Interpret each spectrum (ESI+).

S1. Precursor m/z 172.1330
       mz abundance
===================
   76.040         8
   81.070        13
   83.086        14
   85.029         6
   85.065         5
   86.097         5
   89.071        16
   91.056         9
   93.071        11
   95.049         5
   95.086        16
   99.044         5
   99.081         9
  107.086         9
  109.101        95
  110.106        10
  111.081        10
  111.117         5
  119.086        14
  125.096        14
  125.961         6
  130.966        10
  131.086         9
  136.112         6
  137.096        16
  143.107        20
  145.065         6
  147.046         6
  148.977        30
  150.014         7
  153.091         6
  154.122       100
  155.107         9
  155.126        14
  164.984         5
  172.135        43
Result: C9H18NO2+; most likely C9H17NO2 as [M+H]+. No structure assigned. Confidence 0.77. Retention time: 2.3 min.
Assigned peaks: 76.040 C2H6NO2+; 81.070 C6H9+; 83.086 C6H11+; 85.029 C4H5O2+; 85.065 C5H9O+; 86.097 C5H12N+; 95.049 C6H7O+; 95.086 C7H11+; 99.044 C5H7O2+; 99.081 C6H11O+; 107.086 C8H11+; 109.101 C8H13+; 111.081 C7H11O+; 111.117 C8H15+; 119.086 C9H11+; 125.096 C8H13O+; 136.112 C9H14N+; 137.096 C9H13O+; 143.107 C8H15O2+; 154.122 C9H16NO+; 155.107 C9H15O2+; 172.135 precursor

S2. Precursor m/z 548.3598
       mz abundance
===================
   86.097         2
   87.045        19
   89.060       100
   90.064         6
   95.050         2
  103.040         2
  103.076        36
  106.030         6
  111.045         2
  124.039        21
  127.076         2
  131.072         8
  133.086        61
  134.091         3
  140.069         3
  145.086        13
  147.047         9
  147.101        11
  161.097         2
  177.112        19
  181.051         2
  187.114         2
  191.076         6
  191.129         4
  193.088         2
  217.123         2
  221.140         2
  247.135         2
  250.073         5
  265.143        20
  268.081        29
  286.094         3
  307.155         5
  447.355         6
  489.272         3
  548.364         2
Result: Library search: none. Formula: undetermined. Small ions: 145.086 C7H13O3+, 124.039 C6H6NO2+, 103.076 C5H11O2+, 89.060 C4H9O2+, 87.045 C4H7O2+. Often a marker: 89.060 (polyethylene glycol unit); isomers are possible. Retention time: 2.7 min.

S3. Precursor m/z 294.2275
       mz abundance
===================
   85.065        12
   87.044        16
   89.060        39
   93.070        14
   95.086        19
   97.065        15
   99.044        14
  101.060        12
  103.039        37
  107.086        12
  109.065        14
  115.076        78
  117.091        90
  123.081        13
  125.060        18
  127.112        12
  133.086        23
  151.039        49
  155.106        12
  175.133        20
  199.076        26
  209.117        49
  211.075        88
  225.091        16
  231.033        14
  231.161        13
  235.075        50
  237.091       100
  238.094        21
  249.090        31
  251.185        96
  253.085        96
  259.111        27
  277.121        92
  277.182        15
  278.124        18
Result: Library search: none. Formula: undetermined. Small ions: 117.091 C6H13O2+, 93.070 C7H9+, 89.060 C4H9O2+, 87.044 C4H7O2+, 85.065 C5H9O+. Often a marker: 89.060 (polyethylene glycol unit); isomers are possible. Retention time: 2.4 min.

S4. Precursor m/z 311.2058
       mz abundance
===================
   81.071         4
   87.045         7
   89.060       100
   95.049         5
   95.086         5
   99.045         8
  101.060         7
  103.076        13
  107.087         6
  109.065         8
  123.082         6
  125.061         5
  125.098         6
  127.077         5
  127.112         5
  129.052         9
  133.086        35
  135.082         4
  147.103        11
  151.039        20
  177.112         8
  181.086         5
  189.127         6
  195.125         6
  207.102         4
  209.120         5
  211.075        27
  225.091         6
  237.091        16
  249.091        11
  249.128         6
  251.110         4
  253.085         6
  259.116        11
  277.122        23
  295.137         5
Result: C14H31O7+; most likely C14H30O7 as [M+H]+. No structure assigned. This scan alone may not settle the call. Confidence 0.92. Retention time: 2.2 min.
Assigned peaks: 89.060 C4H9O2+; 95.049 C6H7O+; 95.086 C7H11+; 101.060 C5H9O2+; 103.076 C5H11O2+; 109.065 C7H9O+; 127.112 C8H15O+; 177.112 C8H17O4+

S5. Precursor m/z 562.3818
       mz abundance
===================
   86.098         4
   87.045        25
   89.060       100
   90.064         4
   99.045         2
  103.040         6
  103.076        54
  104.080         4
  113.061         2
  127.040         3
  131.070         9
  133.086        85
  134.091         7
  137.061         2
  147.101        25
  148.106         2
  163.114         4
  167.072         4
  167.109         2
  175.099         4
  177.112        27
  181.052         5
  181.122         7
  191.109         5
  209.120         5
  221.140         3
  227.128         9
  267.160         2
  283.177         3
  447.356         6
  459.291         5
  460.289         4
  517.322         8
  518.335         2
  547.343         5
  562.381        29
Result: Ion formula probably C25H56NO12+. Confidence 0.62. Retention time: 2.6 min.
Assigned peaks: 87.045 C4H7O2+; 89.060 C4H9O2+; 103.076 C5H11O2+; 131.070 C6H11O3+; 147.101 C7H15O3+; 177.112 C8H17O4+; 181.122 C11H17O2+; 227.128 C12H19O4+; 517.322 C23H49O12+; 562.381 precursor

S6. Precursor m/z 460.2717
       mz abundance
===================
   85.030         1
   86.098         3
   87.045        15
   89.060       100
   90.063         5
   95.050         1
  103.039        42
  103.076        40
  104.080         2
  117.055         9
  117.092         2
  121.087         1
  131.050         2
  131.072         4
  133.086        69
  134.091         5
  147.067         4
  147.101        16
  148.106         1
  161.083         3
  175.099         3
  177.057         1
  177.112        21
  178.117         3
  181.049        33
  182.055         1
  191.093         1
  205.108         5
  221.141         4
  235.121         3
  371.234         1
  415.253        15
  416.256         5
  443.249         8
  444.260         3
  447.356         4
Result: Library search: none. Formula candidates: C23H42NO6S+, score 0.63. Under C23H42NO6S+: main product ions: 415.253 C22H39O5S+, 205.108 C9H17O5+, 181.049 C9H9O4+, 147.101 C7H15O3+, 117.055 C5H9O3+, 103.076 C5H11O2+, 103.039 C4H7O3+, 87.045 C4H7O2+. Retention time: 2.5 min.

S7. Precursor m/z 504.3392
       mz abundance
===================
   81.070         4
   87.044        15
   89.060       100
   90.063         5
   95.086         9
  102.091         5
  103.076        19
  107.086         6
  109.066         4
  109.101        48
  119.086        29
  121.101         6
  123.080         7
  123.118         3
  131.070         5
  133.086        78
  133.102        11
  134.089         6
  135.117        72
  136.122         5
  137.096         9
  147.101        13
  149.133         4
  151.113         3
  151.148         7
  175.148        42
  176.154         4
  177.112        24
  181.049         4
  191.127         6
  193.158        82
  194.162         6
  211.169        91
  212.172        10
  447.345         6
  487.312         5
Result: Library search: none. Formula: undetermined. Small ions: 151.148 C11H19+, 137.096 C9H13O+, 135.117 C10H15+, 123.080 C8H11O+, 121.101 C9H13+, 119.086 C9H11+, 109.101 C8H13+, 107.086 C8H11+, 103.076 C5H11O2+, 102.091 C5H12NO+, 95.086 C7H11+, 89.060 C4H9O2+, 87.044 C4H7O2+. Often a marker: 89.060 (polyethylene glycol unit); isomers are possible. Retention time: 2.6 min.

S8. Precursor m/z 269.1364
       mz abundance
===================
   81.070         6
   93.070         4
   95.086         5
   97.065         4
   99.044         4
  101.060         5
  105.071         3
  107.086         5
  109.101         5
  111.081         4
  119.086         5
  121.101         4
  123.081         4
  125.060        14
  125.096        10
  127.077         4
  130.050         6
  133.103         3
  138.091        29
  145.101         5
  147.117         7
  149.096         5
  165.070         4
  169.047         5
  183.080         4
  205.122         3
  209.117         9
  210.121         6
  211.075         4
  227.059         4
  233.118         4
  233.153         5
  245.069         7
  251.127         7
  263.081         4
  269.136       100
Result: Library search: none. Formula: undetermined. Mass differences fit H2O to 251.127, C2H4O2 to 209.117, CH2O2 + H2O to 205.122. Small ions: 149.096 C10H13O+, 147.117 C11H15+, 145.101 C11H13+, 125.096 C8H13O+, 125.060 C7H9O2+, 119.086 C9H11+, 111.081 C7H11O+, 109.101 C8H13+, 107.086 C8H11+, 101.060 C5H9O2+, 99.044 C5H7O2+, 97.065 C6H9O+, 95.086 C7H11+, 93.070 C7H9+, 81.070 C6H9+. Retention time: 2.8 min.

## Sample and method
Source given for the study: environmental samples
MS platform: Q Exactive
Material: surface swab
Extract: 50% ethanol swab
Setting: roommates apartment
Dataset: MS Human Habitat Group 4
Keywords: Room, floor, furniture, environment
Accession: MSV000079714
